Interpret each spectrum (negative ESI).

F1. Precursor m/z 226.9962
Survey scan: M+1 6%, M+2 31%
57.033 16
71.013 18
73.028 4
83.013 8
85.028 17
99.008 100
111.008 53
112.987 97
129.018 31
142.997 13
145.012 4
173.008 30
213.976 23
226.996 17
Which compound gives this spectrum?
Ion C6H8ClO7-, likely [M-H]- of C6H9ClO7; structure open. Observed at 7.4 min. Collision energy 30.
Peak formulas, by exact mass: 57.033 C3H5O-; 71.013 C3H3O2-; 83.013 C4H3O2-; 85.028 C4H5O2-; 99.008 C4H3O3-; 111.008 C5H3O3-; 112.987 C4HO4-; 129.018 C5H5O4-; 142.997 C5H3O5-; 173.008 C6H5O6-; 226.996 C6H8ClO7- (precursor)
Ranked candidates: 8% O=C1OC(C(O)CO)C2(O)OC12O as [M+Cl]-; 7% 5-[(1S)-1,2-dihydroxyethyl]-4-hydroperoxyoxolane-2,3-dione, O=C1OC(C(O)CO)C(OO)C1=O as [M+Cl]-; 6% 5-[(1S)-1,2-dihydroxyethyl]-3,3-dihydroxyoxolane-2,4-dione, O=C1OC(C(O)CO)C(=O)C1(O)O as [M+Cl]-; 4% O=C(O)C(O)C(O)C(Cl)C(O)C(=O)O as [M-H]- (in silico); 75% not listed

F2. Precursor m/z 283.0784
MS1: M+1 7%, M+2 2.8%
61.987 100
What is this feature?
Ranked ion formulas (unconfirmed): C8H15N2O9- (77% of fragment height). Observed at 7.4 min. Collision energy 30.

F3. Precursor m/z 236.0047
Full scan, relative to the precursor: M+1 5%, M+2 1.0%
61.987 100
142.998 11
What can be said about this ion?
Reads as inorganic or metal-containing ion. Observed at 7.4 min. Collision energy 30.

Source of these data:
Source: Arabidopsis thaliana
Acquired on: Thermo Q Exactive HF hybrid Orbitrap
Method: HILIC amide, negative mode
Material: plant tissue
Data set: Arabidopsis Nit1 knockout metabolomics
Repository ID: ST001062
